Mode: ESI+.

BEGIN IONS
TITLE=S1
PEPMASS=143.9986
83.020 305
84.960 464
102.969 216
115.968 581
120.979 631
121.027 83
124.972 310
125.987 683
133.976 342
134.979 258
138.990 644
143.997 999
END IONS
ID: Reads as inorganic or metal-containing ion. A better scan would help confirm this. (p = 0.52). RT 4.8 min.

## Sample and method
Species: Homo sapiens
Mass spectrometer: maXis
Run details: clinical group: healthy; extract: ethanol-water 1:1; method: C18 reverse phase, ESI positive, maXis; material: facial skin swab
Title: Shiseido skin samples
MassIVE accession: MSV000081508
